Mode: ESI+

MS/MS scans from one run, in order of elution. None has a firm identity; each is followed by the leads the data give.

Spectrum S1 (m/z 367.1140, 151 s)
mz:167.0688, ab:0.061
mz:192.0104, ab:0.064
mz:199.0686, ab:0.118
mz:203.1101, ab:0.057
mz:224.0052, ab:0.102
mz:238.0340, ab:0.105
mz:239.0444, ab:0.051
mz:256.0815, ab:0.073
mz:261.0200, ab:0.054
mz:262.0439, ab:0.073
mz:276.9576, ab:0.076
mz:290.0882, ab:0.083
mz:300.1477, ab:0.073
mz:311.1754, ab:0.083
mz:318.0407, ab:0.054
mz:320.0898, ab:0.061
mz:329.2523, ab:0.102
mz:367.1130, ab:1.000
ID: Ion formula probably C19H20NaO6+. This ion alone may not settle the call.

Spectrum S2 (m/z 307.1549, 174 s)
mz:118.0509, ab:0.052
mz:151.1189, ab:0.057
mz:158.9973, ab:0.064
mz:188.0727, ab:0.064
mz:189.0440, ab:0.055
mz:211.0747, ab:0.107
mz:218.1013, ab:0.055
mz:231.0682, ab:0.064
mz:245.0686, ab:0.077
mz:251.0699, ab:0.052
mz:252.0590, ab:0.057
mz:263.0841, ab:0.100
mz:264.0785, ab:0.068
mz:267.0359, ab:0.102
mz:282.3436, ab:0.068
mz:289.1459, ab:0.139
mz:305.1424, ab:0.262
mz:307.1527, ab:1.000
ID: Ion formula probably C17H23O5+. A better scan would help confirm this.

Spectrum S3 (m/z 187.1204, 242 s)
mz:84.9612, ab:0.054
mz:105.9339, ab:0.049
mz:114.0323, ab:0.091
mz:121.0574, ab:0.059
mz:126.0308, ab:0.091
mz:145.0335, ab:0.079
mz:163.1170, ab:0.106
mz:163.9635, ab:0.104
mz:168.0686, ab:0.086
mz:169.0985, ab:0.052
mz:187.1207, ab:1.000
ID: Ion formula C10H16N2Na+; adduct and structure open. This ion alone may not settle the call.

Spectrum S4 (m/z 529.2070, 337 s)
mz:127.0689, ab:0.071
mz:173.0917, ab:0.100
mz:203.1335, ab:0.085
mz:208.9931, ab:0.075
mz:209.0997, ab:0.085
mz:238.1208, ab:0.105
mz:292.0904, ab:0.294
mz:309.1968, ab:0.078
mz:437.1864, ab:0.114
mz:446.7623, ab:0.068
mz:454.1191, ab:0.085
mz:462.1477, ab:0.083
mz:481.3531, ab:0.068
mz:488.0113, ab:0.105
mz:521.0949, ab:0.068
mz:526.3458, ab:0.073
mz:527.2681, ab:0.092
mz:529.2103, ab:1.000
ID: Ion formula probably C32H30N2NaO4+. A better scan would help confirm this.

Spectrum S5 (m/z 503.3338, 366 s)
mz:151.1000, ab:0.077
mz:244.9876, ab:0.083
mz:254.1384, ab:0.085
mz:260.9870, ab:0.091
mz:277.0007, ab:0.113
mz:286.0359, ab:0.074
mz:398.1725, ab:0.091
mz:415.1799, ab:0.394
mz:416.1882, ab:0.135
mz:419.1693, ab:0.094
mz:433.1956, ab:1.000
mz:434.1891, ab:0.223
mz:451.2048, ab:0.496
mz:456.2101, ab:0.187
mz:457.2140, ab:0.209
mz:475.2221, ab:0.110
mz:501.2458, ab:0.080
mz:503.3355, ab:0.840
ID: Ion formula probably C28H48NaO6+. A better scan would help confirm this. Much of the strong signal is not assigned to this ion.

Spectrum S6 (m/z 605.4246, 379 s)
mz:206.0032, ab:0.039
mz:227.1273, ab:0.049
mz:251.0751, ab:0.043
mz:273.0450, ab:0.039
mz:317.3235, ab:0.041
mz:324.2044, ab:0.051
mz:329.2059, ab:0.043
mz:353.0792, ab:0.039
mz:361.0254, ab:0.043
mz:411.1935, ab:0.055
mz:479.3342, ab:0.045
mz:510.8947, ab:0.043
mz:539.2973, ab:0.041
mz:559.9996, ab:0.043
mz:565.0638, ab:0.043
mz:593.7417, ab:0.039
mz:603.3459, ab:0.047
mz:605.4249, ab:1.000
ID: Ion formula probably C30H62NaO10+. A better scan would help confirm this.

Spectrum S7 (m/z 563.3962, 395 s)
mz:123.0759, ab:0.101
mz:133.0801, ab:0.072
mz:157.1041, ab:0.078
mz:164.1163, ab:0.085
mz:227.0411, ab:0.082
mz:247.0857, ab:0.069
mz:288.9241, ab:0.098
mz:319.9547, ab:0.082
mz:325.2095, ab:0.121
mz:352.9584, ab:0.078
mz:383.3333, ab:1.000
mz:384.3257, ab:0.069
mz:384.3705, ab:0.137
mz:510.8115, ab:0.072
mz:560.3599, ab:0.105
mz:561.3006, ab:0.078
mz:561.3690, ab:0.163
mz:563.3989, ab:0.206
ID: Ion formula probably C33H55O7+. A better scan would help confirm this.

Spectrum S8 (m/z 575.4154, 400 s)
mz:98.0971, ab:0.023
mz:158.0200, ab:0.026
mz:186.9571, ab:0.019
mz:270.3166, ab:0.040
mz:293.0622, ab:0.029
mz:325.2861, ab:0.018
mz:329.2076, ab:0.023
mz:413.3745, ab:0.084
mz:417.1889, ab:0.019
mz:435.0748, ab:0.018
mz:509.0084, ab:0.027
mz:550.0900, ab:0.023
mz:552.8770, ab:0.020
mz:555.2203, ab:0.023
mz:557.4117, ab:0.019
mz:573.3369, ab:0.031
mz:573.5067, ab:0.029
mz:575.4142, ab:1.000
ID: Ion formula probably C29H60NaO9+. A better scan would help confirm this.

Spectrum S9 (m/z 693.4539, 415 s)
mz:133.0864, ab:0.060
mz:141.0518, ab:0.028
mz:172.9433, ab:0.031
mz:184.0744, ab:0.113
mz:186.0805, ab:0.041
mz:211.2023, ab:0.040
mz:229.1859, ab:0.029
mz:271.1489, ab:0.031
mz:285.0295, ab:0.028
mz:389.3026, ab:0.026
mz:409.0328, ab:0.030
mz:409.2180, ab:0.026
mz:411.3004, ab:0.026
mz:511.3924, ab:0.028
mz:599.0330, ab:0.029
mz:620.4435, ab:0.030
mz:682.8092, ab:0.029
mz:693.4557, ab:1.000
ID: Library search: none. No formula scored well. Fragments with one fitting formula: 133.0864 C6H13O3+. Commonly read as 133.0864 (polyethylene glycol unit), though other structures fit.

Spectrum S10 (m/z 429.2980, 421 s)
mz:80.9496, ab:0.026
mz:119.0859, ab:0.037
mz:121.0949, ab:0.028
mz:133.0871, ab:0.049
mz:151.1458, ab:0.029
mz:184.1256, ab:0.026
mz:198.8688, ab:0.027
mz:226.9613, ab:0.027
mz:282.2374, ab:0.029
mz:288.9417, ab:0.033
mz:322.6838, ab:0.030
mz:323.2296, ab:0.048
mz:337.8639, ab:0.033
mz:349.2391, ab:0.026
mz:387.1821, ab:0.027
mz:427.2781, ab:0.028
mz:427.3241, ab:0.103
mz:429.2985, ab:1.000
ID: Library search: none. No formula scored well. Fragments with one fitting formula: 119.0859 C9H11+.

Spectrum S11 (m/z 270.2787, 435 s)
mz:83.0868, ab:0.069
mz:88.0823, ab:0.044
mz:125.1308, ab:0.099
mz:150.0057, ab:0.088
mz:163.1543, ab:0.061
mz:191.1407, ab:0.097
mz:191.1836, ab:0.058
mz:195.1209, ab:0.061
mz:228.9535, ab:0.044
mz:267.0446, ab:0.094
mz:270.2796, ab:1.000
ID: Ion formula probably C17H36NO+. A better scan would help confirm this.

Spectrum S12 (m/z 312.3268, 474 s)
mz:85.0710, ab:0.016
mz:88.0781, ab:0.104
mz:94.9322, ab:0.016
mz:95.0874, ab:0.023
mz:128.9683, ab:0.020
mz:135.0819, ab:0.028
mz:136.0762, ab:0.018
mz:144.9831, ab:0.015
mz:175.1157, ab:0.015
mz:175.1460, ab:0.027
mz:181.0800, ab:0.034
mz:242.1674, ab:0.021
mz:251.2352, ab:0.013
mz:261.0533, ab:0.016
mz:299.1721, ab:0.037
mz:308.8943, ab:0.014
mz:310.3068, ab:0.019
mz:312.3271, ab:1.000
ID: Ion formula C20H42NO+; adduct and structure open. A better scan would help confirm this.

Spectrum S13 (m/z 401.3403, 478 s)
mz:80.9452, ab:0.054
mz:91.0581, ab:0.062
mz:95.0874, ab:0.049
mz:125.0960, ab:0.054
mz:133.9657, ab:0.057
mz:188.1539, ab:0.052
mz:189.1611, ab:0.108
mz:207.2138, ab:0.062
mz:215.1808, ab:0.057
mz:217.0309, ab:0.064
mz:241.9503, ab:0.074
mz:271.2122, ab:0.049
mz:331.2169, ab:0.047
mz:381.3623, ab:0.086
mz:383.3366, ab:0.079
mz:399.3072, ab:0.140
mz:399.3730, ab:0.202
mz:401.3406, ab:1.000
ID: Ion formula probably C27H45O2+. A better scan would help confirm this.

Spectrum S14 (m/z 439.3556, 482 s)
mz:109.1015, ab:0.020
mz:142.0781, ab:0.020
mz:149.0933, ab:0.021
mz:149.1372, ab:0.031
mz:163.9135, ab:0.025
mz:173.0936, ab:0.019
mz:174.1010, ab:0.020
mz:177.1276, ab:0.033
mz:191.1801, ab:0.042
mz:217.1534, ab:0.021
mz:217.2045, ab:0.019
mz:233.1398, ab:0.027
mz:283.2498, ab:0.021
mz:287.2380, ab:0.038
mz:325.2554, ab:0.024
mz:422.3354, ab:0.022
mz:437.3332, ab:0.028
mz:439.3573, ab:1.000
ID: Ion formula probably C30H47O2+. A better scan would help confirm this.

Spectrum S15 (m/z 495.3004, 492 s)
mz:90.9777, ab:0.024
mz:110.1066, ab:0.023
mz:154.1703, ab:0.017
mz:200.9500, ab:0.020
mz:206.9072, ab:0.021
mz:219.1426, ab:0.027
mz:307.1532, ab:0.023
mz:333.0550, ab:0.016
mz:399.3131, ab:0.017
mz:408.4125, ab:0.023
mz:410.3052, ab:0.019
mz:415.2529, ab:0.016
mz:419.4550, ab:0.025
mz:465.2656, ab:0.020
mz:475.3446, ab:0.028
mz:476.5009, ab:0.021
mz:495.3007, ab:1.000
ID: Ion formula C29H45NaO3P+; adduct and structure open. This ion alone may not settle the call.
